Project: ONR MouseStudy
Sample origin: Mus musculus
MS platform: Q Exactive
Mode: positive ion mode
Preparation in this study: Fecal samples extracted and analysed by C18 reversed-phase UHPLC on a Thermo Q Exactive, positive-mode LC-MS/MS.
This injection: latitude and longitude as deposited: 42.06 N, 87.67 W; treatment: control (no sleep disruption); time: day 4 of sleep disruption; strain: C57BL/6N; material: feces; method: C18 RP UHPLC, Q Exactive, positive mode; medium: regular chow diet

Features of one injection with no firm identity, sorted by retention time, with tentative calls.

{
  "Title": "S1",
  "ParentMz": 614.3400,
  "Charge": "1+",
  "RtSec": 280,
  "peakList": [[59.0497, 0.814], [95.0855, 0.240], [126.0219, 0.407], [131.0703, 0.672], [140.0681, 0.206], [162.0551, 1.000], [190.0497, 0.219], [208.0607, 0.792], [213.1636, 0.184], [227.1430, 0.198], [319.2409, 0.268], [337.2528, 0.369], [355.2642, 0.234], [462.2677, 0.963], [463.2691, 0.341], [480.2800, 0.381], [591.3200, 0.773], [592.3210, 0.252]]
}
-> Fragments with one fitting formula: 95.0855 C7H11+, 59.0497 C3H7O+.

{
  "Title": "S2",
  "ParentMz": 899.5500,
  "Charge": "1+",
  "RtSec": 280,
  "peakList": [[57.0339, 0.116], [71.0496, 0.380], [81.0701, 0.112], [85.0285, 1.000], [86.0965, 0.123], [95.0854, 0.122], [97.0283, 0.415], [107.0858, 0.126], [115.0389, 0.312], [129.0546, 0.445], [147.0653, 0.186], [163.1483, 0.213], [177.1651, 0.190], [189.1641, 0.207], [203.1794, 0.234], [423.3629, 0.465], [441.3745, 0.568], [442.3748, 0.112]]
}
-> Fragments with one fitting formula: 163.1483 C12H19+, 115.0389 C5H7O3+, 107.0858 C8H11+, 95.0854 C7H11+, 86.0965 C5H12N+, 85.0285 C4H5O2+, 81.0701 C6H9+, 57.0339 C3H5O+.

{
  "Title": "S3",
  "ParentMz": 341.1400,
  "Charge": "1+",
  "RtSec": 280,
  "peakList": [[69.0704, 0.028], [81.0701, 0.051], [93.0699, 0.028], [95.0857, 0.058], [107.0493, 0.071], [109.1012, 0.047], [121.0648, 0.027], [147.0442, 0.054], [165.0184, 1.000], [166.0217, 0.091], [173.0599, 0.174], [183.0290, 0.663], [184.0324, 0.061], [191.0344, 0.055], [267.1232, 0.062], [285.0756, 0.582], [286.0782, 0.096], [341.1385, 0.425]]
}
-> Fragment formulas: 285.0756 C16H13O5+, 183.0290 C8H7O5+, 173.0599 C11H9O2+, 165.0184 C8H5O4+, 107.0493 C7H7O+, 95.0857 C7H11+. [M+H]+ of C20H20O5; probably 6-Prenylnaringenin, CC(C)=CCc1c(O)cc2c(c1O)C(=O)CC(c1ccc(O)cc1)O2 or a near isomer. Class: Flavonoids.
Possible structures for C20H20O5 [M+H]+ (probability): 0.30 8-Prenylnaringenin, CC(C)=CCc1c(O)cc(O)c2c1OC(c1ccc(O)cc1)CC2=O; 0.21 6-Prenylnaringenin, CC(C)=CCc1c(O)cc2c(c1O)C(=O)CC(c1ccc(O)cc1)O2; 0.49 something else

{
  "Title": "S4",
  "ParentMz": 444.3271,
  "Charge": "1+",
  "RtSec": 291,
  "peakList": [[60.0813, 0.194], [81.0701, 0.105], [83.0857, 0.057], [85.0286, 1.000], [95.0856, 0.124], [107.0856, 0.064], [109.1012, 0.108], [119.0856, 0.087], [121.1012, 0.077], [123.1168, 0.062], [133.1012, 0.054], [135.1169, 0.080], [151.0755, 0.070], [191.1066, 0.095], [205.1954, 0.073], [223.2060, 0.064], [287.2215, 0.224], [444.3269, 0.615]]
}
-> Fragments with one fitting formula: 135.1169 C10H15+, 121.1012 C9H13+, 119.0856 C9H11+, 109.1012 C8H13+, 95.0856 C7H11+, 85.0286 C4H5O2+, 81.0701 C6H9+, 60.0813 C3H10N+. Often a marker: 85.0286 (the acylcarnitine marker); isomers are possible.

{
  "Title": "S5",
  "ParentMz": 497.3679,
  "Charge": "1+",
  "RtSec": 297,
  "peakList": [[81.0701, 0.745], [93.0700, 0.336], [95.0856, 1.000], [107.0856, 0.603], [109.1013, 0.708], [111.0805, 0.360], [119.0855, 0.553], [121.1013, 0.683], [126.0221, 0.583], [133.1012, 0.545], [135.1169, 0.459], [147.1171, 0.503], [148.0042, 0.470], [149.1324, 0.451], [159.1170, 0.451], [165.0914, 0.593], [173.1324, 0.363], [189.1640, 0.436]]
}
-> Fragments with one fitting formula: 147.1171 C11H15+, 133.1012 C10H13+, 121.1013 C9H13+, 119.0855 C9H11+, 109.1013 C8H13+, 107.0856 C8H11+, 95.0856 C7H11+, 81.0701 C6H9+.

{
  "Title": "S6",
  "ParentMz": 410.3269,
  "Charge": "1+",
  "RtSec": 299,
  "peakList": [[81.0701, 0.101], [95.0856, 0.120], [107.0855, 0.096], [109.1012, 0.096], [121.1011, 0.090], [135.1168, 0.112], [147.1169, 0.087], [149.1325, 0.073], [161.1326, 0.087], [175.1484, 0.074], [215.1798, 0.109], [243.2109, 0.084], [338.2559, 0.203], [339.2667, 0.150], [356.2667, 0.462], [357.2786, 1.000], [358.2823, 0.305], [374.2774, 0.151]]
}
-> Fragment formulas: 357.2786 C24H37O2+, 339.2667 C24H35O+, 135.1168 C10H15+, 95.0856 C7H11+. [M+NH4]+ of C24H40O4; probably Deoxycholic acid, CC(CCC(=O)O)C1CCC2C3CCC4CC(O)CCC4(C)C3CC(O)C12C or a near isomer. Class: Steroids and steroid derivatives.
Possible structures for C24H40O4 [M+NH4]+ (probability): 0.40 Deoxycholic acid, CC(CCC(=O)O)C1CCC2C3CCC4CC(O)CCC4(C)C3CC(O)C12C; 0.08 Hyodeoxycholic acid, CC(CCC(=O)O)C1CCC2C3CC(O)C4CC(O)CCC4(C)C3CCC12C; 0.08 ChenoDeoxyCholic acid, CC(CCC(=O)O)C1CCC2C3C(O)CC4CC(O)CCC4(C)C3CCC12C; 0.04 CC(CCC(=O)O)C1CCC2C3CCC4CC(O)CCC4(C)C3C(O)CC12C; 0.04 11beta,12beta-Dihydroxy-5beta-cholan-24-oic Acid, CC(CCC(=O)O)C1CCC2C3CCC4CCCCC4(C)C3C(O)C(O)C12C; 0.36 something else

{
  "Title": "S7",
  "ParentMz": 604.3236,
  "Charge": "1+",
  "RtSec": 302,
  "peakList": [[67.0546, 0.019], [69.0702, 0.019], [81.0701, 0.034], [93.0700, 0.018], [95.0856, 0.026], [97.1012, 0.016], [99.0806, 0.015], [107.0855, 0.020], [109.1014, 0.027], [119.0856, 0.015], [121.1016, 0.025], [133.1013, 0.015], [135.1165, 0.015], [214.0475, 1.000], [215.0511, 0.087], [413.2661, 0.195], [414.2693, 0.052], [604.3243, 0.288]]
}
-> Tentative composition C34H47NNaO7+.
Possible structures for C34H47NO7 [M+Na]+ (probability): 0.23 CC(CCC(=O)O)C1CCC2C3C(O)CC4CC(OC(=O)CC5C(=O)Nc6ccccc65)CCC4(C)C3CC(O)C12C (in silico); 0.77 something else

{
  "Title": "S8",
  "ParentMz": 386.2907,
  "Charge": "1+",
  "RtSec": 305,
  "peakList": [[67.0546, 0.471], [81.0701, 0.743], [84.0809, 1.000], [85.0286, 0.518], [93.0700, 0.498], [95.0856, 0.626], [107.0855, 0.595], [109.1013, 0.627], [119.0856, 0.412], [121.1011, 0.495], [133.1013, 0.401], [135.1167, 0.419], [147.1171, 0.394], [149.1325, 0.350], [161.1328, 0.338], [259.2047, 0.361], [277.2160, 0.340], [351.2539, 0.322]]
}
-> Losses from the precursor: H2O + NH3 to 351.2539. Assigned ions: 109.1013 C8H13+, 95.0856 C7H11+, 81.0701 C6H9+. Tentative composition C21H40NO5+.

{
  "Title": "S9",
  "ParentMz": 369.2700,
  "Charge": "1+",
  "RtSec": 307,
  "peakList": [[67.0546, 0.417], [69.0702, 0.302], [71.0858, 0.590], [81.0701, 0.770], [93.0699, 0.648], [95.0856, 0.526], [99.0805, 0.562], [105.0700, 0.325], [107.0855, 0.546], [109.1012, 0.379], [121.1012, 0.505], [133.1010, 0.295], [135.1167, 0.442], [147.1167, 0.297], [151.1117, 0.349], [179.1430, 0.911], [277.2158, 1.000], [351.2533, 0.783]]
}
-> Fragments with one fitting formula: 135.1167 C10H15+, 121.1012 C9H13+, 107.0855 C8H11+, 95.0856 C7H11+, 93.0699 C7H9+, 81.0701 C6H9+, 71.0858 C5H11+, 67.0546 C5H7+.

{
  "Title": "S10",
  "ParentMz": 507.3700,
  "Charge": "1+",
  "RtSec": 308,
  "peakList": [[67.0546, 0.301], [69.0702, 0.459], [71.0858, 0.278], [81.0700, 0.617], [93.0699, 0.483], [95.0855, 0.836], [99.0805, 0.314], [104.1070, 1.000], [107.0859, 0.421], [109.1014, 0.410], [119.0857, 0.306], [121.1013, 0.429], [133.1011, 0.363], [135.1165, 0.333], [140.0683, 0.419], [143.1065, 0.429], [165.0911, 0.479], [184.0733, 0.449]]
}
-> Fragments with one fitting formula: 121.1013 C9H13+, 109.1014 C8H13+, 107.0859 C8H11+, 104.1070 C5H14NO+, 95.0855 C7H11+, 93.0699 C7H9+, 81.0700 C6H9+, 69.0702 C5H9+. Often a marker: 104.1070 (choline); isomers are possible.

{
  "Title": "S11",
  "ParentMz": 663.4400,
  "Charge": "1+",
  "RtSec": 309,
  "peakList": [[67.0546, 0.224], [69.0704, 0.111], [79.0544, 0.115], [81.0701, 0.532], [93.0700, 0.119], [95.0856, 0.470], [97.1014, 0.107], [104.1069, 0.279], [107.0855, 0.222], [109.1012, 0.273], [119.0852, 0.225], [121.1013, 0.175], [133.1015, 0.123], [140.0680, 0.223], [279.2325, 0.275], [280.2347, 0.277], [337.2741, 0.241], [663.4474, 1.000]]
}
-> Fragments with one fitting formula: 121.1013 C9H13+, 119.0852 C9H11+, 109.1012 C8H13+, 107.0855 C8H11+, 104.1069 C5H14NO+, 95.0856 C7H11+, 81.0701 C6H9+, 67.0546 C5H7+. Often a marker: 104.1069 (choline); isomers are possible.

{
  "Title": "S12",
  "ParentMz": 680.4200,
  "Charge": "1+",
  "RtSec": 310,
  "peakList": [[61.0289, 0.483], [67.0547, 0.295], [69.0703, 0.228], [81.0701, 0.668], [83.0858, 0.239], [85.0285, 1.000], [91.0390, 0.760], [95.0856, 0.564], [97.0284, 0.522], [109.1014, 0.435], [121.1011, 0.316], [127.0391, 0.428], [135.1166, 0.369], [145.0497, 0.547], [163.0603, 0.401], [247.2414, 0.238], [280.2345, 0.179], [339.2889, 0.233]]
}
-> Tentative composition C33H62NO13+.

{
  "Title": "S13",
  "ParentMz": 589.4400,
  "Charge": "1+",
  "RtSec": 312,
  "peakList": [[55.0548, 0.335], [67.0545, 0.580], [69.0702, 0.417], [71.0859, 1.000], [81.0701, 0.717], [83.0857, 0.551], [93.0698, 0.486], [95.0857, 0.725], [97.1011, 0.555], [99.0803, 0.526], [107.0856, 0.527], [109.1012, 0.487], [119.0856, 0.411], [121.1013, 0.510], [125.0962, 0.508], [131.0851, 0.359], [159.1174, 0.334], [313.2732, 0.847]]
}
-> Fragments with one fitting formula: 121.1013 C9H13+, 107.0856 C8H11+, 97.1011 C7H13+, 95.0857 C7H11+, 83.0857 C6H11+, 81.0701 C6H9+, 71.0859 C5H11+, 67.0545 C5H7+. Ranked ion formulas (unconfirmed): C31H61N2O8+ 0.11.

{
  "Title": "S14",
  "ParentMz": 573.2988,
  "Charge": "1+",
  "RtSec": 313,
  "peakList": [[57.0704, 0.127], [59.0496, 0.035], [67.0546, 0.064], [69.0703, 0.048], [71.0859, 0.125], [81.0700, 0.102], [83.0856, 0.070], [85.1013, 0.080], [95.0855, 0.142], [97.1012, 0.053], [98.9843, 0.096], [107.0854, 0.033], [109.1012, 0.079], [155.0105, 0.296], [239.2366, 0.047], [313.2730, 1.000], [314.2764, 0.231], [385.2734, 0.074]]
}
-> Peaks explained: 313.2730 C19H37O3+, 155.0105 C3H8O5P+, 95.0855 C7H11+, 57.0704 C4H9+. Probably LPI 16:0, C25H49O12P, as [M+H]+.

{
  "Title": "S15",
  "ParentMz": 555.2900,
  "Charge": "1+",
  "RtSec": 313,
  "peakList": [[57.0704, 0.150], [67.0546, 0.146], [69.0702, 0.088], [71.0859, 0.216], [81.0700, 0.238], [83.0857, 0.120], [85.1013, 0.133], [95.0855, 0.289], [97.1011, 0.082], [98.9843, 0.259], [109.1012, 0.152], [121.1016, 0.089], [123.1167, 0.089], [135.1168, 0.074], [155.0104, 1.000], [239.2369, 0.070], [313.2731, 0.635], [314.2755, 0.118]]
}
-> Peaks explained: 313.2731 C19H37O3+, 155.0104 C3H8O5P+, 98.9843 H4O4P+, 95.0855 C7H11+, 81.0700 C6H9+, 71.0859 C5H11+. Probably LPI 16:0, C25H49O12P, as [M+H-H2O]+.

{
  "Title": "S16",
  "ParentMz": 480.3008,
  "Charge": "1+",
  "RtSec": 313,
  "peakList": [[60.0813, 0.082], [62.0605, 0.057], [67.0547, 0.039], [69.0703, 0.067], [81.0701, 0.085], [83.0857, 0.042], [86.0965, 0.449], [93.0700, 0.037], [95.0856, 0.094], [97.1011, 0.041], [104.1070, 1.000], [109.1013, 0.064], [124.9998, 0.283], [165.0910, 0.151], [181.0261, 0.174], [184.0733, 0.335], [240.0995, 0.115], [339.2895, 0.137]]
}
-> Fragments with one fitting formula: 109.1013 C8H13+, 104.1070 C5H14NO+, 95.0856 C7H11+, 86.0965 C5H12N+, 81.0701 C6H9+, 69.0703 C5H9+, 62.0605 C2H8NO+, 60.0813 C3H10N+. Often a marker: 104.1070 (choline); isomers are possible.

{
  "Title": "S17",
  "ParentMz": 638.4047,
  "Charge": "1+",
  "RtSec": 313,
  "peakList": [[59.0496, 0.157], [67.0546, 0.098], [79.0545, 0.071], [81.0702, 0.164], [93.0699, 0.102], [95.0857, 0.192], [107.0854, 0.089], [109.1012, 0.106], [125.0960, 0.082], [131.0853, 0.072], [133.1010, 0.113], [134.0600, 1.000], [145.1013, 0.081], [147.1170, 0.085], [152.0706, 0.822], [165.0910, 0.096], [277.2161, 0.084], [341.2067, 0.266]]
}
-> [M+H]+ of C38H55NO7; a weak lead is CNc1ccccc1C(=O)OC1CC2(C)C(O)CC3(C)C(C(=O)CC4C5(C)CCC(O)C(C)(CO)C5CCC43C)C2CC1(C)C=O or something close to it. Class: Prenol lipids. This scan alone may not settle the call.
Possible structures for C38H55NO7 [M+H]+ (probability): 0.36 CNc1ccccc1C(=O)OC1CC2(C)C(O)CC3(C)C(C(=O)CC4C5(C)CCC(O)C(C)(CO)C5CCC43C)C2CC1(C)C=O; 0.15 CNc1ccccc1C(=O)OC1CC2(C)C(O)CC3(C)C4(C)CCC5C(C)(CO)C(O)CCC5(C)C4CC4OC43C2CC1(C)C=O; 0.49 something else

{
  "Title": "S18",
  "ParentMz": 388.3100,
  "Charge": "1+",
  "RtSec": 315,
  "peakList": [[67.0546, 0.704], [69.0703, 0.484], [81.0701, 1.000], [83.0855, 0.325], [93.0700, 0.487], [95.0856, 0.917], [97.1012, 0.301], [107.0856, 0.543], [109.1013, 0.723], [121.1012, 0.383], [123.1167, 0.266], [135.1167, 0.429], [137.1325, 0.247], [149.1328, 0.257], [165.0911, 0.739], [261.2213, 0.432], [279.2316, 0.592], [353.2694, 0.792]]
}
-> Fragments with one fitting formula: 135.1167 C10H15+, 109.1013 C8H13+, 107.0856 C8H11+, 95.0856 C7H11+, 93.0700 C7H9+, 81.0701 C6H9+, 69.0703 C5H9+, 67.0546 C5H7+.

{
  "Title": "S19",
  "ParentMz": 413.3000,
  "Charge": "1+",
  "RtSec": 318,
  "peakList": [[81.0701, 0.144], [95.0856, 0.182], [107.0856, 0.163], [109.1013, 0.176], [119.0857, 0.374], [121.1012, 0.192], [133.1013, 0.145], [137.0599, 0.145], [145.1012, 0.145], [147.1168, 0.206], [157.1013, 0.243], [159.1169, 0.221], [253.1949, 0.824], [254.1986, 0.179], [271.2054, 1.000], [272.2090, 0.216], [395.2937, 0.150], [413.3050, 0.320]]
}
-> Fragments with one fitting formula: 159.1169 C12H15+, 157.1013 C12H13+, 147.1168 C11H15+, 121.1012 C9H13+, 119.0857 C9H11+, 109.1013 C8H13+, 107.0856 C8H11+, 95.0856 C7H11+. Ranked ion formulas (unconfirmed): C22H41N2O5+ 0.46.

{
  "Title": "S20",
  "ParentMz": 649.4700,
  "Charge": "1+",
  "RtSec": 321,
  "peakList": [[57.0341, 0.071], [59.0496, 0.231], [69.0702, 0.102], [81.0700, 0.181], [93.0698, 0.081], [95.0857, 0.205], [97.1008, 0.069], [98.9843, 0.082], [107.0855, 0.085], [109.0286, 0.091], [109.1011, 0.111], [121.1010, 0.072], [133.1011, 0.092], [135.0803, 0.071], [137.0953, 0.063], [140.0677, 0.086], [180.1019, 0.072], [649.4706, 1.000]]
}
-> Fragments with one fitting formula: 133.1011 C10H13+, 109.1011 C8H13+, 107.0855 C8H11+, 95.0857 C7H11+, 93.0698 C7H9+, 81.0700 C6H9+, 69.0702 C5H9+, 59.0496 C3H7O+.

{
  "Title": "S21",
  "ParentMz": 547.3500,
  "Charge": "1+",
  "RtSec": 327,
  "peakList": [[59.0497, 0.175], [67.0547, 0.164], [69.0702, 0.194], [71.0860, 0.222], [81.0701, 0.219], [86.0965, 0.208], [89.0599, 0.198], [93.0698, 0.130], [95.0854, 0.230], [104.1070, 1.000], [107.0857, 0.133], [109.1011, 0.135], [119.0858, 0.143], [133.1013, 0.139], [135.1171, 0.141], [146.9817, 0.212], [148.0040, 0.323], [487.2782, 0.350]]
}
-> Fragments with one fitting formula: 104.1070 C5H14NO+, 95.0854 C7H11+, 89.0599 C4H9O2+, 86.0965 C5H12N+, 81.0701 C6H9+, 71.0860 C5H11+, 69.0702 C5H9+, 59.0497 C3H7O+. Often a marker: 104.1070 (choline), 89.0599 (polyethylene glycol unit), 86.0965 (leucine or isoleucine immonium); isomers are possible.

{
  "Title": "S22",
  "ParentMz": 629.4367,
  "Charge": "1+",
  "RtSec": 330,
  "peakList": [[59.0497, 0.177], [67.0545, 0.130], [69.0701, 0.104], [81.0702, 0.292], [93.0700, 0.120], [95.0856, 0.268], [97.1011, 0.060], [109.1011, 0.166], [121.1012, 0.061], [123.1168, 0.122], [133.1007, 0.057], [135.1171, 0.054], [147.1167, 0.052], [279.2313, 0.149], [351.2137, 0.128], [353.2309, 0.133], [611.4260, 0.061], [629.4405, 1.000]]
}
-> Losses from the precursor: H2O to 611.4260. Tentative composition C36H62NaO7+. This ion alone may not settle the call.

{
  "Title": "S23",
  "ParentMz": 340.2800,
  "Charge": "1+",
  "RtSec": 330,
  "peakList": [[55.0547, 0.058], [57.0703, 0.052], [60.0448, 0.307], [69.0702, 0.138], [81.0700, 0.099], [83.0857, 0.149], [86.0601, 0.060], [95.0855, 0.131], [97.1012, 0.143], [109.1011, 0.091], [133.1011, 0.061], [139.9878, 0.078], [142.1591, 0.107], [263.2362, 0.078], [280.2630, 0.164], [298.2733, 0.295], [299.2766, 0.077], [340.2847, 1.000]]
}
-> Fragments with one fitting formula: 142.1591 C9H20N+, 109.1011 C8H13+, 97.1012 C7H13+, 95.0855 C7H11+, 83.0857 C6H11+, 81.0700 C6H9+, 69.0702 C5H9+, 60.0448 C2H6NO+.

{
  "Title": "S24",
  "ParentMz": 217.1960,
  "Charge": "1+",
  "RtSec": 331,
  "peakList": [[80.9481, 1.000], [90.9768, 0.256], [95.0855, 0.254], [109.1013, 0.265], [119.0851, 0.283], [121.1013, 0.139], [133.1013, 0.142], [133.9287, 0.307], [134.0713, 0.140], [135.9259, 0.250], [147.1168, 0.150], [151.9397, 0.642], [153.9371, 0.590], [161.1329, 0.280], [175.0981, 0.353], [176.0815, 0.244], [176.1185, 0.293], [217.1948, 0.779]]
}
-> Losses from the precursor: C4H8 to 161.1329. Ion formula C16H25+; adduct and structure open. This scan alone may not settle the call.

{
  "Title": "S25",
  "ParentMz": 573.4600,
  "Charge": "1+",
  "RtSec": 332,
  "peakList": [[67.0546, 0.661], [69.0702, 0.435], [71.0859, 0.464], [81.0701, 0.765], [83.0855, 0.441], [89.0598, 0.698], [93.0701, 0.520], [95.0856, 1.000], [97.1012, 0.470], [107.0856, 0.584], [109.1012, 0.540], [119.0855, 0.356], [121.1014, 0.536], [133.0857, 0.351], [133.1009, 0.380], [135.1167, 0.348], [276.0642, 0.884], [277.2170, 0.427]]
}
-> Fragments with one fitting formula: 121.1014 C9H13+, 109.1012 C8H13+, 107.0856 C8H11+, 95.0856 C7H11+, 93.0701 C7H9+, 89.0598 C4H9O2+, 81.0701 C6H9+, 67.0546 C5H7+. Often a marker: 89.0598 (polyethylene glycol unit); isomers are possible.
